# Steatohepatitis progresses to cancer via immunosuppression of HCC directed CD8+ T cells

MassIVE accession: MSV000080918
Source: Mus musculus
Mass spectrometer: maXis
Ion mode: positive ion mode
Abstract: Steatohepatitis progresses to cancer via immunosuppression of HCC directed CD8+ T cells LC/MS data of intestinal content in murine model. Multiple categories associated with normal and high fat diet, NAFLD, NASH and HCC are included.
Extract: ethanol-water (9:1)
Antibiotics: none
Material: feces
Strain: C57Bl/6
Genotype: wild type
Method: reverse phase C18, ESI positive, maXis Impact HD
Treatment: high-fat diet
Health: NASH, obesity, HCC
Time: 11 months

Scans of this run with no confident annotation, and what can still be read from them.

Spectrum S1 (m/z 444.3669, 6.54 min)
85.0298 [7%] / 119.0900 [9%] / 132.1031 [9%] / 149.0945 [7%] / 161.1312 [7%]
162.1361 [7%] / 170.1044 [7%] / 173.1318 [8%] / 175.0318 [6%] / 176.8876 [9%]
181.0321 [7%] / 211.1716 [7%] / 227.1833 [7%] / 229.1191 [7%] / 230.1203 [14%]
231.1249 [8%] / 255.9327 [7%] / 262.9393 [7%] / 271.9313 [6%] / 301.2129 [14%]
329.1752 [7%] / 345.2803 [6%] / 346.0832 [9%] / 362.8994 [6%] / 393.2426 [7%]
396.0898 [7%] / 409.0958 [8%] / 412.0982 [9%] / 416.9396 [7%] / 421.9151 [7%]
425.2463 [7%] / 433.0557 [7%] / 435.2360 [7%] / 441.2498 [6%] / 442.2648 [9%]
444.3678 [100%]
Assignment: Best ion formula, uncertain: C25H50NO5+. A better scan would help confirm this.

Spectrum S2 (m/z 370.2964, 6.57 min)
85.0305 [18%] / 87.0708 [6%] / 91.0534 [5%] [C7H7+] / 109.0634 [4%] [C7H9O+] / 131.0511 [6%]
135.0754 [7%] / 139.0980 [5%] / 144.1059 [6%] / 147.1147 [5%] / 149.0840 [4%]
153.9299 [6%] / 155.9986 [6%] / 157.1001 [5%] [C12H13+] / 165.0891 [10%] [C10H13O2+] / 167.9777 [5%]
173.1317 [5%] [C13H17+] / 185.0461 [5%] / 201.1672 [7%] / 203.0614 [7%] / 236.9747 [6%]
240.9592 [5%] / 247.9202 [5%] / 268.2622 [100%] [C17H34NO+] / 269.2399 [5%] / 283.1246 [4%]
302.8760 [6%] / 315.1025 [6%] / 325.1999 [4%] / 332.2351 [5%] / 342.7150 [5%]
343.1995 [8%] / 344.9007 [7%] / 349.1682 [5%] / 355.2581 [18%] / 368.7263 [5%]
370.2942 [44%] [C21H40NO4+ (precursor)]
Assignment: The ion is C21H40NO4+. A better scan would help confirm this.

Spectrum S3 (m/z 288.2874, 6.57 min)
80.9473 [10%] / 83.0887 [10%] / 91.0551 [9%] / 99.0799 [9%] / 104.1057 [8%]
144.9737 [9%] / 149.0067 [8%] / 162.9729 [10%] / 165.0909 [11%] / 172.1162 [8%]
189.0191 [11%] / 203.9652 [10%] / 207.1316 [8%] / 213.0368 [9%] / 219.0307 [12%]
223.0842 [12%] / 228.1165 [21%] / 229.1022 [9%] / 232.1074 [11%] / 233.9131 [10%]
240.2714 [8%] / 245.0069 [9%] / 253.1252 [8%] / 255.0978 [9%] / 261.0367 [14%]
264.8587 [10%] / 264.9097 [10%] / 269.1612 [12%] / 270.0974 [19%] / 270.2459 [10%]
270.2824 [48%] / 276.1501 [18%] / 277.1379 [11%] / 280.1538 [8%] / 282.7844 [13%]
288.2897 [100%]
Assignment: Best ion formula, uncertain: C17H38NO2+. A better scan would help confirm this. Some main peaks are unassigned, so the spectrum may be mixed.

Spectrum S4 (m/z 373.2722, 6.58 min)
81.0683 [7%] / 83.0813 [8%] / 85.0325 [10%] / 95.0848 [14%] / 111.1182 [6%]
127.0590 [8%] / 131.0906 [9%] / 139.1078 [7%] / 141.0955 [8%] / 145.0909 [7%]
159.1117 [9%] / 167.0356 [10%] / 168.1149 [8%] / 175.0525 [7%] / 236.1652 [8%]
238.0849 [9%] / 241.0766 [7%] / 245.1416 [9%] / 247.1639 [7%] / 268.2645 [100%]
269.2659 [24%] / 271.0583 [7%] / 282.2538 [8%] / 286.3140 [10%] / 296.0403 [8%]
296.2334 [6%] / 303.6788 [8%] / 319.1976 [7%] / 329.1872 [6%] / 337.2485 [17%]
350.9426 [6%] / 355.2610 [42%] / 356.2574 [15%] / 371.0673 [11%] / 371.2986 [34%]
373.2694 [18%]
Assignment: Best ion formula, uncertain: C24H37O3+. Some main peaks are unassigned, so the spectrum may be mixed.

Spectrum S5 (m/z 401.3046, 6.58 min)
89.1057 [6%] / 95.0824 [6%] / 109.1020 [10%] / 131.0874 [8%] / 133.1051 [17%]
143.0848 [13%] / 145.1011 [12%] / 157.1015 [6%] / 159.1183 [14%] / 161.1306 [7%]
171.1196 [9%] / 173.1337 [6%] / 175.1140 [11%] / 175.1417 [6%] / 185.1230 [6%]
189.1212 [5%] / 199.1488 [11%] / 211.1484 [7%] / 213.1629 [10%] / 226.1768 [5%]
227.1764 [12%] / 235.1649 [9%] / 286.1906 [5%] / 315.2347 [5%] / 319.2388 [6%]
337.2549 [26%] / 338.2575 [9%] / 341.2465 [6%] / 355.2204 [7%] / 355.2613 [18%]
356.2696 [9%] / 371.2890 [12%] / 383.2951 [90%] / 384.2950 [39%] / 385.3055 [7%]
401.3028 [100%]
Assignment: The ion is C26H41O3+. A better scan would help confirm this.

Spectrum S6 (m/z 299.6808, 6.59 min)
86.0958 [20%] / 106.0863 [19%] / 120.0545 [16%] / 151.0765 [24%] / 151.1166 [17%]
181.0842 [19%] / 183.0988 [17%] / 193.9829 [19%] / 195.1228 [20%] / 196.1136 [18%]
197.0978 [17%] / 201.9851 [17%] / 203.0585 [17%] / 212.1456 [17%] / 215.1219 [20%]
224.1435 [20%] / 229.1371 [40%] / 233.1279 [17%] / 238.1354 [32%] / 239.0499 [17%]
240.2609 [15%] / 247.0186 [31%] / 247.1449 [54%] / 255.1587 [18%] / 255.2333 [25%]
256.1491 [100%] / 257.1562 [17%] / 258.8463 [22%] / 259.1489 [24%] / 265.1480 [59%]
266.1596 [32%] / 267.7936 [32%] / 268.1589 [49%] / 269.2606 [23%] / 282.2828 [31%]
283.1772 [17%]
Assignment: Fragments with one fitting formula: 86.0958 C5H12N+.

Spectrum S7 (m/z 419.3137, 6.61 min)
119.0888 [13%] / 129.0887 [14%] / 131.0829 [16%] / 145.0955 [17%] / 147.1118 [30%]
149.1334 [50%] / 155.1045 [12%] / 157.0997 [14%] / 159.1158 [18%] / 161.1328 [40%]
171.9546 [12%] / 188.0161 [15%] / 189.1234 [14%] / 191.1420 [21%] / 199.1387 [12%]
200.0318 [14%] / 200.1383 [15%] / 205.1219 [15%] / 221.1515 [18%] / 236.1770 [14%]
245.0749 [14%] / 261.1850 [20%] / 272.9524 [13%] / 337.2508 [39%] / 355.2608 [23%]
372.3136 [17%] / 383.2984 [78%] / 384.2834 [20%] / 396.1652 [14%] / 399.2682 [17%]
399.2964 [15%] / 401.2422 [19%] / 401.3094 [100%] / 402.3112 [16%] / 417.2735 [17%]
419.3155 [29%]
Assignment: Best ion formula, uncertain: C26H43O4+. Some main peaks are unassigned, so the spectrum may be mixed.

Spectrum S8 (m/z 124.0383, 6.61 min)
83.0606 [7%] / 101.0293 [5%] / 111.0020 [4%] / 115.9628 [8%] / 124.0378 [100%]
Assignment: Best ion formula, uncertain: C6H6NO2+. A better scan would help confirm this.

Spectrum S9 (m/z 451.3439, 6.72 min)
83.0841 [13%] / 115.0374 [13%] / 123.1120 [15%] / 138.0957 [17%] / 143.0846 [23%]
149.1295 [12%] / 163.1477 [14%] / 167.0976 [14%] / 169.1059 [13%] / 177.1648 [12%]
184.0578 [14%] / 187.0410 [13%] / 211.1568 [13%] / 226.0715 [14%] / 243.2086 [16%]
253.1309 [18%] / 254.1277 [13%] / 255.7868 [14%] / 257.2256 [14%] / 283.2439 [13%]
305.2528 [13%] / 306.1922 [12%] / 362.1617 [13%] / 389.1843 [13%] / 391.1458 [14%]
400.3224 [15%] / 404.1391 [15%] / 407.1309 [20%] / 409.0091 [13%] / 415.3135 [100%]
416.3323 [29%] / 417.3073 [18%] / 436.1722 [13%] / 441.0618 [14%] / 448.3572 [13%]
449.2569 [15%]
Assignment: The ion is C27H47O5+. A better scan would help confirm this. Some main peaks are unassigned, so the spectrum may be mixed.

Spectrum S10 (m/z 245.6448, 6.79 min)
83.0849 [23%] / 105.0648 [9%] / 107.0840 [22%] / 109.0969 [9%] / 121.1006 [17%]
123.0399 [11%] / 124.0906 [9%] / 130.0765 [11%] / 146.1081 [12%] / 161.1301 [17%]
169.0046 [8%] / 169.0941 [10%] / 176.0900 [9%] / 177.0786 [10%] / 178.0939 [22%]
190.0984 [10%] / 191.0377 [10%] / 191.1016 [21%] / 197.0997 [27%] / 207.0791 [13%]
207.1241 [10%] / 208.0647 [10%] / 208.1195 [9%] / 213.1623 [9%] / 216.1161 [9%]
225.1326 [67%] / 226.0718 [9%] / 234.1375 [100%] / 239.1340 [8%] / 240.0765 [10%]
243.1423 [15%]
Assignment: No confident match or formula.

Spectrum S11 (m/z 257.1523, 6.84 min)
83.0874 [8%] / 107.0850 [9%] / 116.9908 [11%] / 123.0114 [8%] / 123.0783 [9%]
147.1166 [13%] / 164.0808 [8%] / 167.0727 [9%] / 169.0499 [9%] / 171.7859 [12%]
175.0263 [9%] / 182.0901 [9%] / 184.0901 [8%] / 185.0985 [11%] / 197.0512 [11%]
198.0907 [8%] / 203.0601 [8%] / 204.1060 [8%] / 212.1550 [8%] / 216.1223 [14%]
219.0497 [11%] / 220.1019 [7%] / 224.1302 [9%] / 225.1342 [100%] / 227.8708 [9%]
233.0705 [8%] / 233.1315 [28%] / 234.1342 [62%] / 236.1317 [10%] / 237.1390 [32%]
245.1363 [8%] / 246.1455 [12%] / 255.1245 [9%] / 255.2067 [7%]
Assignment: Fragments with one fitting formula: 147.1166 C11H15+, 107.0850 C8H11+.

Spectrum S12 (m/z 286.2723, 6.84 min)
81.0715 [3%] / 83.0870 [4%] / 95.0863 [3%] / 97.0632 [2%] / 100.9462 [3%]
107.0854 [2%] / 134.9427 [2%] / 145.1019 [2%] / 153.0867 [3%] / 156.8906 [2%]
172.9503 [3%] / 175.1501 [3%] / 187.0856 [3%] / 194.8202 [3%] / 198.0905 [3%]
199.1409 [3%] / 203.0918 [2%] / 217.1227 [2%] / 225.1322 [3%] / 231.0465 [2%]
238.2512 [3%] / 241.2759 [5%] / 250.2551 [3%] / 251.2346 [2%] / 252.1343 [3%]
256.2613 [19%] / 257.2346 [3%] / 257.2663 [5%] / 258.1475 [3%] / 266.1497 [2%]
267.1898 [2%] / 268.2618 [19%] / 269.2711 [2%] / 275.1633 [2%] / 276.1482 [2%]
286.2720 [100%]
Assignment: The ion is C17H36NO2+.

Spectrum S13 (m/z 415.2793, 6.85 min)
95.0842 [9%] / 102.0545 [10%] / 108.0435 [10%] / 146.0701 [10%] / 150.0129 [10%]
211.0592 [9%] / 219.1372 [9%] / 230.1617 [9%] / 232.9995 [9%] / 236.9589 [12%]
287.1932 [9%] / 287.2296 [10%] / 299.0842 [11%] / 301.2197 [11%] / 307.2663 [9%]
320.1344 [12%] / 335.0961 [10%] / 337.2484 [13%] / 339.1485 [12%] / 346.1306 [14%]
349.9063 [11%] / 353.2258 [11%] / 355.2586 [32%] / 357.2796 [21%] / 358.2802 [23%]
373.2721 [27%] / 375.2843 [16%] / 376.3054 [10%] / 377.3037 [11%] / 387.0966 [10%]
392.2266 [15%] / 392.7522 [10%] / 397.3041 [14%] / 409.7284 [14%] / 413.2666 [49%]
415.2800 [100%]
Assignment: The ion is C24H40NaO4+. A better scan would help confirm this.

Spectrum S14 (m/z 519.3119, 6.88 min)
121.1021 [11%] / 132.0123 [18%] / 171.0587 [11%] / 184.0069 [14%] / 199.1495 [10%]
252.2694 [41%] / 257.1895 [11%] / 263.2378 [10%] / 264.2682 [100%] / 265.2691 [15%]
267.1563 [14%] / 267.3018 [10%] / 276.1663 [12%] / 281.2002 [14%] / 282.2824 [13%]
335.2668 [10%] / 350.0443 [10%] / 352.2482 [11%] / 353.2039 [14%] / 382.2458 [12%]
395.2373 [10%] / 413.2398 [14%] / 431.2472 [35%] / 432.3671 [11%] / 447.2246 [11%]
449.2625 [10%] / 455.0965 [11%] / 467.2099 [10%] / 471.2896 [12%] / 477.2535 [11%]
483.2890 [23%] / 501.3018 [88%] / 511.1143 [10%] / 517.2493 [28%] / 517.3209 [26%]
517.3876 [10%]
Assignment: Neutral losses: H2O to 501.3018, 2 H2O to 483.2890.

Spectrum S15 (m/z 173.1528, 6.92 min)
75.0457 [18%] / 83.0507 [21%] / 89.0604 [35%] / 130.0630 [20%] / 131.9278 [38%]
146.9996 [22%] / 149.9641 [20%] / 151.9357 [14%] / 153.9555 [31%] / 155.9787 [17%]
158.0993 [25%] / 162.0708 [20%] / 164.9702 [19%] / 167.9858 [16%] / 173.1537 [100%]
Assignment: Best ion formula, uncertain: C10H21O2+.
